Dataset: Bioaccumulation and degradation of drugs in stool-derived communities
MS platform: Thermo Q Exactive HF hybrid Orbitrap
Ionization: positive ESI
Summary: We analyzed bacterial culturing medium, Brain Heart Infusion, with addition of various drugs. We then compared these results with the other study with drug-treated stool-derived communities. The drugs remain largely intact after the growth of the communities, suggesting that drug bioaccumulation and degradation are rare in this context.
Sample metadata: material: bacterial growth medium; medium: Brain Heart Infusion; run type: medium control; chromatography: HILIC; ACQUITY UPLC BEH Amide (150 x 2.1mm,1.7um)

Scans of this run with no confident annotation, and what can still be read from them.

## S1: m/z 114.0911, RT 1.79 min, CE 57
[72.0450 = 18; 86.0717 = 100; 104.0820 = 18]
The ion is C6H12NO+. A better scan would help confirm this. The spectrum may be mixed.

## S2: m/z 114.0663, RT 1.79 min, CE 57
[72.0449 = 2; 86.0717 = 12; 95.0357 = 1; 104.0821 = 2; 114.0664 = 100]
Likely Creatinine, CN1CC(=O)NC1=N or a close isomer (C4H7N3O, [M+H]+).
Candidates, with the chance of each: 0.36 Creatinine, CN1CC(=O)NC1=N as [M+H]+; 0.05 Creatine, CN(CC(=O)O)C(=N)N as [M+H-H2O]+; 0.59 not listed
Fragment ions: 72.0449 C3H6NO+; 86.0717 C3H8N3+; 114.0664 C4H8N3O+ (precursor)

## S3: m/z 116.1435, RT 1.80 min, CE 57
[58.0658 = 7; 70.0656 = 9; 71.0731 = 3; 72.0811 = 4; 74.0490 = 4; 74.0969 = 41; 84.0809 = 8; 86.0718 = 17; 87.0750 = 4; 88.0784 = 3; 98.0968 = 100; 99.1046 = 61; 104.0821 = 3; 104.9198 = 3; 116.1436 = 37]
The ion is C7H18N+. A better scan would help confirm this. The spectrum may be mixed.

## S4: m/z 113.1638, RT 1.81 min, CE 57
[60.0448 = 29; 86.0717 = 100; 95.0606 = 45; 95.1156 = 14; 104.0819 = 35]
No confident formula. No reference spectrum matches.

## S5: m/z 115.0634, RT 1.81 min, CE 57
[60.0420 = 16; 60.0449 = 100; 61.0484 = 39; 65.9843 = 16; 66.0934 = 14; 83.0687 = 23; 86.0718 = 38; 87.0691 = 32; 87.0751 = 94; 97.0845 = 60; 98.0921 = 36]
Precursor loses CO to 87.0691. Low-mass fragments fit 60.0449 C2H6NO+. No confident formula. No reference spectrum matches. The spectrum may be mixed.

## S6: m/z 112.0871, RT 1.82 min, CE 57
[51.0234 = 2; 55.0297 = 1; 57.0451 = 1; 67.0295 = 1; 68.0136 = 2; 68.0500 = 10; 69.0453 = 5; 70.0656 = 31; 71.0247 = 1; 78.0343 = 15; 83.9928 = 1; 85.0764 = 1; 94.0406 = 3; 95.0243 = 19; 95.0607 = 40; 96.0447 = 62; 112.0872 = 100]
Ion C5H10N3+, likely [M+H]+ of C5H9N3; structure open.

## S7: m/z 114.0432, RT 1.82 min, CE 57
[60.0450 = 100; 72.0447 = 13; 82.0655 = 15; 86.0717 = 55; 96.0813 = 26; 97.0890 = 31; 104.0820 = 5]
Low-mass fragments fit 72.0447 C3H6NO+, 60.0450 C2H6NO+. No confident formula. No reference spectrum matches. The spectrum may be mixed.

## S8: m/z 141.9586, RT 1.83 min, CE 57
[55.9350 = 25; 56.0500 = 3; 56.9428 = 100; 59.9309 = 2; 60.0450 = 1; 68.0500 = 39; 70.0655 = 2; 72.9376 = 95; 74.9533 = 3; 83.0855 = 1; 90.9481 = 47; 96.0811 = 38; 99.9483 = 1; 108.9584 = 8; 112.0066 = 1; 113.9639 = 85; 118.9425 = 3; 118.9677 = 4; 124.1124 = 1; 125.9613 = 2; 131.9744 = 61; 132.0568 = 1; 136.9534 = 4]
Likely inorganic or metal-containing ion.

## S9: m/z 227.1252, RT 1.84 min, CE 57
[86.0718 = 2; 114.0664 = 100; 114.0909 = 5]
Tentative composition C8H15N6O2+.
Fragment ions: 114.0664 C4H8N3O+

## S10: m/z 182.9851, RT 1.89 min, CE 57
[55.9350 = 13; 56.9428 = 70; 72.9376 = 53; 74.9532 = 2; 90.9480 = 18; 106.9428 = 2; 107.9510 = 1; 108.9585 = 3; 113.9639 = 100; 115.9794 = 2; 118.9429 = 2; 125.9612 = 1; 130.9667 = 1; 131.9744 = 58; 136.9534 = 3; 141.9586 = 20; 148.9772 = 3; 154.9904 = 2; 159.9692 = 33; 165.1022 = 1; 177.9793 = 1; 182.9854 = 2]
Likely inorganic or metal-containing ion.

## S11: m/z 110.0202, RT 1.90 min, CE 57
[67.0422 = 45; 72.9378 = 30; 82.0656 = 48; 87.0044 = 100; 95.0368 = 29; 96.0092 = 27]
Reads as magnesium adduct ion (MgC2H4N3O+). A better scan would help confirm this.

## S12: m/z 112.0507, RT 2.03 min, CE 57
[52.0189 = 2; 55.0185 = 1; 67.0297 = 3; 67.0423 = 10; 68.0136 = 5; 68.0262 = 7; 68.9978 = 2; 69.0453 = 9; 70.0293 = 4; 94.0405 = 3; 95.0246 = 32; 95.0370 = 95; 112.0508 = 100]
The ion is C4H6N3O+. May be an in-source fragment. The spectrum may be mixed.

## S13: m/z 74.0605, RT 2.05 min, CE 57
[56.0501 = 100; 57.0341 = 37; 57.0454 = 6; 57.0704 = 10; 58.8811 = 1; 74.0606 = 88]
Tentative composition C3H8NO+.
Candidates for C3H7NO [M+H]+, with the chance of each: 0.15 2-aminoprop-2-en-1-ol, C=C(N)CO; 0.11 N-Methylacetamide, CNC(C)=O; 0.09 Propanamide, CCC(N)=O; 0.08 3-aminoprop-2-en-1-ol, NC=CCO; 0.07 Aminoacetone, CC(=O)CN; 0.50 not listed
Fragment ions: 56.0501 C3H6N+; 57.0341 C3H5O+; 74.0606 C3H8NO+ (precursor)

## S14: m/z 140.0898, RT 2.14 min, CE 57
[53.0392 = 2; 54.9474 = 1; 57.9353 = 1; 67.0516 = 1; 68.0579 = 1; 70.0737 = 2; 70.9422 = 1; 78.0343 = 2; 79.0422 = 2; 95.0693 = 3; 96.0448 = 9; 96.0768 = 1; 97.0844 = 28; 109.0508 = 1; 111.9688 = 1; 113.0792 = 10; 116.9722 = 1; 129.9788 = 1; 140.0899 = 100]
Precursor loses HCN to 113.0792, HNCO to 97.0844. No confident formula. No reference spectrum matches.

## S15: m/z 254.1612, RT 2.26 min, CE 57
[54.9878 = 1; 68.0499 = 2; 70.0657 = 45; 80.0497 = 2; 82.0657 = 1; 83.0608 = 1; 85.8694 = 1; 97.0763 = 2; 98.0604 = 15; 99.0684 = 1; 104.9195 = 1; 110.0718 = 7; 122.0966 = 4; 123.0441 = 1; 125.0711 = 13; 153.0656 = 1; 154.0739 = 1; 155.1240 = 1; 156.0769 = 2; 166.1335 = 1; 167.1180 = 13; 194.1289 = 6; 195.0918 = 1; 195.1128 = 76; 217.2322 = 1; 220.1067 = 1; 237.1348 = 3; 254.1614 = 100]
[M+H]+ of C11H19N5O2; a weak lead is Verpacamide A, NC(N)=NCCCC1NC(=O)C2CCCN2C1=O or something close to it.
Candidates for C11H19N5O2 [M+H]+, with the chance of each: 0.57 Verpacamide A, NC(N)=NCCCC1NC(=O)C2CCCN2C1=O; 0.43 not listed
Fragment ions: 70.0657 C4H8N+; 98.0604 C5H8NO+; 110.0718 C5H8N3+; 122.0966 C8H12N+; 125.0711 C6H9N2O+; 167.1180 C9H15N2O+; 194.1289 C10H16N3O+; 195.1128 C10H15N2O2+; 254.1614 C11H20N5O2+ (precursor)
